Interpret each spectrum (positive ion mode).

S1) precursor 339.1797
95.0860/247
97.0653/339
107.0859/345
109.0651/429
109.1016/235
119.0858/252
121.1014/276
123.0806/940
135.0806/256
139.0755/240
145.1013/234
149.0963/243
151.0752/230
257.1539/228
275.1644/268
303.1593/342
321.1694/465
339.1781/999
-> Mass differences fit H2O to 321.1694, 2 H2O to 303.1593, CH2O2 + H2O to 275.1644. By mass alone: 145.1013 C11H13+, 119.0858 C9H11+, 109.1016 C8H13+, 109.0651 C7H9O+, 107.0859 C8H11+, 97.0653 C6H9O+, 95.0860 C7H11+. No formula scored well. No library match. RT 6.3 min.

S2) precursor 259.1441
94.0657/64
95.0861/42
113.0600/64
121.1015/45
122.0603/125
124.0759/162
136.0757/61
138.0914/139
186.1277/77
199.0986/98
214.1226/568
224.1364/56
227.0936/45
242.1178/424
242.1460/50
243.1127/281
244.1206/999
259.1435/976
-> Likely formula C15H18N2O2 ([M+H]+, ion C15H19N2O2+). (p = 0.90). RT 6.6 min.
Fragment ions: 259.1435 C15H19N2O2+ (precursor); 244.1206 C14H16N2O2+•; 243.1127 C14H15N2O2+ (CH4 lost); 242.1178 C15H16NO2+ (NH3 lost); 214.1226 C14H16NO+ (CH3NO lost); 186.1277 C13H16N+ (C2H3NO2 lost); 138.0914 C8H12NO+; 136.0757 C8H10NO+; 124.0759 C7H10NO+; 122.0603 C7H8NO+; 113.0600 C6H9O2+; 95.0861 C7H11+; 94.0657 C6H8N+

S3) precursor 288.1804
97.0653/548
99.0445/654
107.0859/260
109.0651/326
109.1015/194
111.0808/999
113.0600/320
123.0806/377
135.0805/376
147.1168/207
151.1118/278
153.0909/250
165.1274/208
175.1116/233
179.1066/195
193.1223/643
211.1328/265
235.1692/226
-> Likely formula C14H22O5 ([M+NH4]+, ion C14H26NO5+). (p = 0.76). RT 7.0 min.
Fragment ions: 211.1328 C12H19O3+ (C2H7NO2 lost); 193.1223 C12H17O2+ (C2H9NO3 lost); 179.1066 C11H15O2+; 175.1116 C12H15O+; 165.1274 C11H17O+; 153.0909 C9H13O2+; 151.1118 C10H15O+; 147.1168 C11H15+; 113.0600 C6H9O2+; 111.0808 C7H11O+; 109.1015 C8H13+; 109.0651 C7H9O+; 107.0859 C8H11+; 99.0445 C5H7O2+; 97.0653 C6H9O+

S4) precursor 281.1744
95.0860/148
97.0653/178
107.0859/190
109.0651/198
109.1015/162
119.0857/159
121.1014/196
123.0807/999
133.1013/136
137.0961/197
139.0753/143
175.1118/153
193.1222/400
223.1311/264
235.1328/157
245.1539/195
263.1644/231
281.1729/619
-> Mass differences fit H2O to 263.1644, 2 H2O to 245.1539, C2H6O to 235.1328. By mass alone: 119.0857 C9H11+, 109.1015 C8H13+, 109.0651 C7H9O+, 107.0859 C8H11+, 97.0653 C6H9O+, 95.0860 C7H11+. No formula scored well. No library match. RT 7.0 min.

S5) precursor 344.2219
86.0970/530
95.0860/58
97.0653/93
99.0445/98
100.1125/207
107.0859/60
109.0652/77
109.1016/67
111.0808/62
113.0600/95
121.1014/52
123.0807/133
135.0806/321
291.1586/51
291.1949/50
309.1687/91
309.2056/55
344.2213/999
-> Likely formula C21H29NO3 ([M+H]+, ion C21H30NO3+). (p = 0.85). RT 7.2 min.
Fragment ions: 344.2213 C21H30NO3+ (precursor); 113.0600 C6H9O2+; 111.0808 C7H11O+; 109.1016 C8H13+; 109.0652 C7H9O+; 107.0859 C8H11+; 100.1125 C6H14N+; 99.0445 C5H7O2+; 97.0653 C6H9O+; 95.0860 C7H11+; 86.0970 C5H12N+

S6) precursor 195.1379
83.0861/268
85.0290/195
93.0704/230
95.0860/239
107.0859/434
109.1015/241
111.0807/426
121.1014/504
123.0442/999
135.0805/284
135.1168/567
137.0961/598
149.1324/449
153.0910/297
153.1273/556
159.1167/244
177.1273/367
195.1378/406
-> Likely formula C12H18O2 ([M+H]+, ion C12H19O2+). (p = 0.89). RT 7.4 min.
Fragment ions: 195.1378 C12H19O2+ (precursor); 177.1273 C12H17O+ (H2O lost); 159.1167 C12H15+ (2 H2O lost); 153.1273 C10H17O+ (C2H2O lost); 153.0910 C9H13O2+ (C3H6 lost); 149.1324 C11H17+ (CH2O2 lost); 135.1168 C10H15+ (C2H4O2 lost); 123.0442 C7H7O2+ (C5H12 lost); 111.0807 C7H11O+ (C5H8O lost); 109.1015 C8H13+ (C4H6O2 lost); 107.0859 C8H11+ (C4H8O2 lost); 95.0860 C7H11+; 93.0704 C7H9+; 85.0290 C4H5O2+; 83.0861 C6H11+

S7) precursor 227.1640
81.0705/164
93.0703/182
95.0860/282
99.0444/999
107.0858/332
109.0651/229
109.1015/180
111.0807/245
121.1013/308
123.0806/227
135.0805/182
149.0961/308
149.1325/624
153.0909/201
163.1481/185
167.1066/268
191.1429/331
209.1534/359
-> Likely formula C13H22O3 ([M+H]+, ion C13H23O3+). (p = 0.82). RT 7.5 min.
Structure candidates for C13H22O3 [M+H]+, most likely first: tridecane-2,7,12-trione, CC(=O)CCCCC(=O)CCCCC(C)=O, p=20%; something else, p=80%
Fragment ions: 209.1534 C13H21O2+ (H2O lost); 191.1429 C13H19O+ (2 H2O lost); 167.1066 C10H15O2+ (C3H8O lost); 163.1481 C12H19+ (CH2O2 + H2O lost); 153.0909 C9H13O2+ (C4H10O lost); 149.1325 C11H17+ (C2H6O3 lost); 111.0807 C7H11O+; 109.1015 C8H13+; 109.0651 C7H9O+; 107.0858 C8H11+; 99.0444 C5H7O2+; 95.0860 C7H11+; 93.0703 C7H9+; 81.0705 C6H9+

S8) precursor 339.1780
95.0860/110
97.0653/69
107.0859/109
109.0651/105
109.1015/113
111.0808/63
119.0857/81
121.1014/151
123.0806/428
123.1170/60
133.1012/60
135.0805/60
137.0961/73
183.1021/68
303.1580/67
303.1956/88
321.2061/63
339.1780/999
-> Tentative composition C16H28NaO6+. This ion alone may not settle the call. (p = 0.84). RT 8.4 min.
Fragment ions: 339.1780 C16H28NaO6+ (precursor); 183.1021 C10H15O3+; 123.1170 C9H15+; 119.0857 C9H11+; 111.0808 C7H11O+; 109.1015 C8H13+; 109.0651 C7H9O+; 107.0859 C8H11+; 97.0653 C6H9O+; 95.0860 C7H11+

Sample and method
Source given for the study: environmental samples
Acquired on: Q Exactive
Sample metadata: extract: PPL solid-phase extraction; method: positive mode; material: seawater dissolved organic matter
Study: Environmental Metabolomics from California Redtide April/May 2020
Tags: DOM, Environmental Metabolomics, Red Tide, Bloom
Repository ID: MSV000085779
